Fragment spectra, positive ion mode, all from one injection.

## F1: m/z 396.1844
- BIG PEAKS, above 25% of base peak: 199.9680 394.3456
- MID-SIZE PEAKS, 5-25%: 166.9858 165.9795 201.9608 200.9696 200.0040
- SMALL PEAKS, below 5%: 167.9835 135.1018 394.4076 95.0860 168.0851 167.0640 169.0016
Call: Best ion formula, uncertain: C21H34NS3+. A better scan would help confirm this. Much of the strong signal is not assigned to this ion. It comes off at 545 s.

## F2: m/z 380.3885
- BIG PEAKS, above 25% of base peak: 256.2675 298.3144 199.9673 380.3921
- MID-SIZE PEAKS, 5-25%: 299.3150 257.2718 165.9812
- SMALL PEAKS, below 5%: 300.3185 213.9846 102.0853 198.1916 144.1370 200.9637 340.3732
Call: Best ion formula, uncertain: C25H50NO+. A better scan would help confirm this. Much of the strong signal is not assigned to this ion. It comes off at 546 s.

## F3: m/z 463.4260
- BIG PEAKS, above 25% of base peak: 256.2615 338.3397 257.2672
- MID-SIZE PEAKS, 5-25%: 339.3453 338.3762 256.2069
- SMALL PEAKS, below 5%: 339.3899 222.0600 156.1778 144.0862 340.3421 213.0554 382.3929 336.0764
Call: Best ion formula, uncertain: C29H55N2O2+. It comes off at 550 s.
Ranked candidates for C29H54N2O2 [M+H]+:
N-cyclohexyl-N-(cyclohexylcarbamoyl)hexadecanamide, CCCCCCCCCCCCCCCC(=O)N(C(=O)NC1CCCCC1)C1CCCCC1, p=31%
other, p=69%
Annotated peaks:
m/z 256.2615 C16H34NO+
m/z 338.3397 C22H44NO+
m/z 338.3762 C23H48N+

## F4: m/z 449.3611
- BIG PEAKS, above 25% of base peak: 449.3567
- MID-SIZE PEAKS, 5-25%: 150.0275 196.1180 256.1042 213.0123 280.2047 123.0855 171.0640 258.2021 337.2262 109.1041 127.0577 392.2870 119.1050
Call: Best ion formula, uncertain: C26H50NaO4+. Another ion of the same compound would help confirm this. It comes off at 550 s.

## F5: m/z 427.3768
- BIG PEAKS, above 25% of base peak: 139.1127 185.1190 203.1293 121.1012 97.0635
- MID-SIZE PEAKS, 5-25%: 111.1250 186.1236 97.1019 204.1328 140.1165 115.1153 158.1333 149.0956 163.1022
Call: C26H51O4+; most likely C26H50O4 as [M+H]+. No structure assigned. It comes off at 551 s.

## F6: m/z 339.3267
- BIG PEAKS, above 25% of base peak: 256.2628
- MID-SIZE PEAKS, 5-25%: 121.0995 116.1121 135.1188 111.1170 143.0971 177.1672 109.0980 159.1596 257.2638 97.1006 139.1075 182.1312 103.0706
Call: Low-mass fragments fit 111.1170 C8H15+, 97.1006 C7H13+. No confident formula. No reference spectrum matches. It comes off at 558 s.

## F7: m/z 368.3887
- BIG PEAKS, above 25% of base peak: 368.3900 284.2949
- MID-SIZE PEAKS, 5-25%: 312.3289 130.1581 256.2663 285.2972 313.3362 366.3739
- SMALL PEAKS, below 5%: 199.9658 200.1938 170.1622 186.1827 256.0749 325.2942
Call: Ion formula C24H50NO+; adduct and structure open. A better scan would help confirm this. It comes off at 561 s.

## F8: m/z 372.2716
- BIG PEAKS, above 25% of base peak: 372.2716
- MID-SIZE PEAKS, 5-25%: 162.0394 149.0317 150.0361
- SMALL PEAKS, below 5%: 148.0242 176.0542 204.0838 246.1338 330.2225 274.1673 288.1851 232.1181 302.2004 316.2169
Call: Ion formula C24H38NS+; adduct and structure open. A better scan would help confirm this. It comes off at 566 s.

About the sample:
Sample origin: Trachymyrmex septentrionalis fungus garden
MS platform: maXis
Study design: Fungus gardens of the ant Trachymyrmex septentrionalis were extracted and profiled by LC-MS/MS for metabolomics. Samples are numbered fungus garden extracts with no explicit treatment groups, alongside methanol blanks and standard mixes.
Run details: extract: DCM:MeOH 2:1; material: fungus garden; method: C18 UHPLC, maXis Q-TOF ESI
Project: 20180213 NSF FGA metadata MassIVE
MassIVE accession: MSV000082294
